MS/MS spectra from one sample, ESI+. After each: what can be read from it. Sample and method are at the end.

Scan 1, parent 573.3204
345.242 100 C22H33O3+
349.143 65
243.173 43
125.058 29 C5H10NaO2+
183.102 23 C10H15O3+
81.031 20 C3H6NaO+
346.245 18
350.151 14 C22H22O4+•
244.178 10
331.054 9
249.180 7
361.059 7
349.059 6
253.072 5 C12H13O6+
296.097 5
347.252 5
285.039 5 C15H9O6+
80.056 5
378.884 5
346.870 4
175.040 4
332.047 4
141.023 4
269.075 4
281.069 4
304.979 4
389.049 4
530.994 4
Assignment: Ion formula probably C34H46NaO6+. (p = 0.57). Eluted at 5.9 min.

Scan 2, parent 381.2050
313.143 100 C19H21O4+ (C5H8 lost)
371.102 32
251.063 13
314.150 10
257.081 10 C15H13O4+ (C9H16 lost)
271.096 9 C16H15O4+ (C8H14 lost)
362.101 9
179.101 8
229.085 6 C14H13O3+ (C10H16O lost)
360.249 6
275.078 6
321.024 6
371.759 6
255.098 6
186.069 5
151.052 5
368.891 5
168.060 5
245.081 5 C14H13O4+ (C10H16 lost)
266.087 5
235.123 4
379.348 4
269.252 4
334.017 4
262.920 4
269.015 4
284.896 4
146.074 4
Assignment: Ion formula probably C24H29O4+. This scan alone may not settle the call. (p = 0.72). Eluted at 5.8 min.

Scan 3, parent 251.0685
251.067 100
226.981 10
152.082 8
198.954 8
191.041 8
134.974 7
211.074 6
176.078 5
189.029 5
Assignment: Ion formula C14H12NaO3+; adduct and structure open. This ion alone may not settle the call. Eluted at 5.9 min.

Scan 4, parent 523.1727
267.100 100
265.083 71 C15H14NaO3+
281.078 65 C15H14NaO4+
259.093 20 C13H16NaO4+
299.092 19 C17H15O5+
141.021 17
266.091 16 C15H15NaO3+•
277.152 16
521.136 15
153.097 15
131.003 13
212.098 13
326.126 12 C21H19NaO2+•
232.973 12
123.044 11 C7H7O2+
265.142 11
296.080 11 C19H13NaO2+•
373.251 11
401.113 11 C26H18NaO3+ (C4H10O4 lost)
445.258 10
180.097 10
307.994 10
331.055 10
295.153 10
209.075 10
197.077 9
373.099 9
509.372 9
Assignment: Ion C30H28NaO7+, likely [M+Na]+ of C30H28O7; structure open. This scan alone may not settle the call. (p = 0.76). Eluted at 5.7 min.

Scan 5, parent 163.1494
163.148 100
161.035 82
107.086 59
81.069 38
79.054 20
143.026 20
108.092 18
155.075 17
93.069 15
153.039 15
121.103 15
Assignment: Mass differences fit C3H6 to 121.103, C4H8 to 107.086. By mass alone: 107.086 C8H11+, 79.054 C6H7+. Formula: undetermined. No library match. Eluted at 5.7 min.

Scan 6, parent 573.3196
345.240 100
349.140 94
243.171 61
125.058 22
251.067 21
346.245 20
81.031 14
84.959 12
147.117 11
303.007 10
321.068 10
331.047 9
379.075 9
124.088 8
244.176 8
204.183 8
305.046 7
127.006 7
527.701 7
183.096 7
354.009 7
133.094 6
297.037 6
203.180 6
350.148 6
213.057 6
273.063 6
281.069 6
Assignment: By mass alone: 147.117 C11H15+. Formula: undetermined. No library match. Eluted at 6.0 min.

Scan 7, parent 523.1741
265.084 100 C15H14NaO3+
266.090 43 C15H15NaO3+•
267.103 38 C17H15O3+
281.077 36 C15H14NaO4+
315.110 21
269.137 21
400.060 17
229.097 15
266.214 13
249.038 13 C12H9O6+
507.998 13
264.099 13 C14H16O5+•
498.979 11
401.121 10
151.114 10
365.161 10
366.095 10
514.545 10
498.497 10
362.104 9
380.116 9
521.134 9
311.065 9
506.167 9
274.973 9
463.718 9
371.116 8
293.142 8
Assignment: Ion formula probably C30H28NaO7+. This scan alone may not settle the call. (p = 0.73). Eluted at 5.7 min.

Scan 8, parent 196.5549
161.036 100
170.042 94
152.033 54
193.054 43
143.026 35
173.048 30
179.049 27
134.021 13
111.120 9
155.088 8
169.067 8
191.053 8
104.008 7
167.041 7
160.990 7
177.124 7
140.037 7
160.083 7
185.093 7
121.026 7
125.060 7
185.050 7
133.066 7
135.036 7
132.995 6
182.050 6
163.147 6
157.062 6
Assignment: Formula: undetermined. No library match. Eluted at 6.0 min.

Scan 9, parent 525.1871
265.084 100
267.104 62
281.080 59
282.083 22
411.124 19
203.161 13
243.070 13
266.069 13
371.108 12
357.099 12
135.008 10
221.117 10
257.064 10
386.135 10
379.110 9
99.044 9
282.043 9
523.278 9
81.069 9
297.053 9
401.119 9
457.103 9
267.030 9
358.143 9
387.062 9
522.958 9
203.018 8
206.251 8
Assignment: By mass alone: 99.044 C5H7O2+, 81.069 C6H9+. Formula: undetermined. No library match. Eluted at 5.7 min.

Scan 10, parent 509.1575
281.079 100 C15H14NaO4+
251.070 45 C16H11O3+
282.081 13
299.090 12
252.074 5
269.085 4
249.189 3
300.099 3
290.086 3
274.100 3
283.095 2
401.051 2
386.106 2
384.083 2
Assignment: Ion C29H26NaO7+, likely [M+Na]+ of C29H26O7; structure open. This scan alone may not settle the call. (p = 0.81). Eluted at 5.8 min.

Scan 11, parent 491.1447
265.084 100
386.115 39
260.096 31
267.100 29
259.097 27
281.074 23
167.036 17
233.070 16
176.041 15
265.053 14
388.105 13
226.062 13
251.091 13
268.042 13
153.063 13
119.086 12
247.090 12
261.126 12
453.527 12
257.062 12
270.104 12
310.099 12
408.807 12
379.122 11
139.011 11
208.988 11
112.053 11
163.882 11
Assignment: By mass alone: 119.086 C9H11+. Formula: undetermined. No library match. Eluted at 5.7 min.

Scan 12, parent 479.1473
251.069 100 C16H11O3+
269.080 18 C16H13O4+
252.073 15
270.079 5
371.113 4
371.652 3
212.077 3
266.072 3
372.109 3
229.083 3
465.075 2
257.064 2
Assignment: Ion formula probably C28H24NaO6+. This scan alone may not settle the call. (p = 0.90). Eluted at 5.8 min.

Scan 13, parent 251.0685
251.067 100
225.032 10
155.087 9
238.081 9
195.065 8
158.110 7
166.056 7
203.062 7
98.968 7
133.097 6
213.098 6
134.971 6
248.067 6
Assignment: Ion formula C14H12NaO3+; adduct and structure open. This ion alone may not settle the call. Eluted at 5.9 min.

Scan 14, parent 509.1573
281.079 100 C15H14NaO4+
251.068 42 C14H12NaO3+
299.093 20 C17H15O5+
282.084 12
252.077 7
269.068 5
243.067 3
401.132 3
262.108 2
183.009 2
507.263 2
322.099 2
253.104 2
281.012 2
Assignment: Ion C29H26NaO7+, likely [M+Na]+ of C29H26O7; structure open. This scan alone may not settle the call. (p = 0.85). Eluted at 5.9 min.

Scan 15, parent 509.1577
281.079 100 C15H14NaO4+
251.068 42 C14H12NaO3+
299.090 18
282.084 14
252.072 8
269.080 4
283.088 3
300.078 2
Assignment: Ion C29H26NaO7+, likely [M+Na]+ of C29H26O7; structure open. This scan alone may not settle the call. (p = 0.82). Eluted at 5.9 min.

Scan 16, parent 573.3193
349.141 100 C20H22NaO4+
345.243 81 C22H33O3+
125.057 40 C5H10NaO2+
243.174 32 C17H23O+
350.143 25
81.031 24 C3H6NaO+
346.243 23
249.185 18 C16H25O2+
84.960 8
343.226 7 C22H31O3+
183.101 7 C10H15O3+
349.085 7
381.072 6
161.133 6 C12H17+
181.086 6 C10H13O3+
342.959 6
244.175 6
349.056 6
433.029 6
229.085 5 C14H13O3+
321.011 5
251.133 5
331.047 5
360.031 5
544.123 5
361.067 5 C19H14NaO6+
411.137 5
440.876 5
Assignment: Ion formula probably C34H46NaO6+. (p = 0.57). Eluted at 5.9 min.

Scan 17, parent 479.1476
251.069 100 C14H12NaO3+
269.075 15
252.070 15
270.083 5
362.104 5
314.099 4
350.161 3
387.112 3
266.068 3
337.133 3
239.162 3
310.955 2
382.426 2
247.017 2
287.057 2
292.096 2
Assignment: Ion formula C28H24NaO6+; adduct and structure open. This scan alone may not settle the call. (p = 0.95). Eluted at 5.9 min.

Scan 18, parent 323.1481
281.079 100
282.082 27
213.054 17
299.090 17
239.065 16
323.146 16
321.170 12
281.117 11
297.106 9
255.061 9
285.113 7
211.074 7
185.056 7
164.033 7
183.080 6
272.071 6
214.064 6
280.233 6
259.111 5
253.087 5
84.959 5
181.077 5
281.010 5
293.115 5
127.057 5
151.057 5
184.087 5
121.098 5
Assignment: Ion formula probably C15H24NaO6+. This ion alone may not settle the call. Much of the strong signal is not assigned to this ion. Eluted at 5.7 min.

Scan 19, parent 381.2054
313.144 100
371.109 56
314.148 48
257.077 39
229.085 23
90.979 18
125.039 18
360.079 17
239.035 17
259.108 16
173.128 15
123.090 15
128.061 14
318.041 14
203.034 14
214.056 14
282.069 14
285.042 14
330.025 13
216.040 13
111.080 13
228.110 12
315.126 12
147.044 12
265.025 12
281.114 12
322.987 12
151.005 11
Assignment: Ion formula probably C24H29O4+. This scan alone may not settle the call. Much of the strong signal is not assigned to this ion. Eluted at 5.8 min.

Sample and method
Mass spectrometer: maXis 4G
Run details: run type: blank; method: maXis 4G LC-MS
Study: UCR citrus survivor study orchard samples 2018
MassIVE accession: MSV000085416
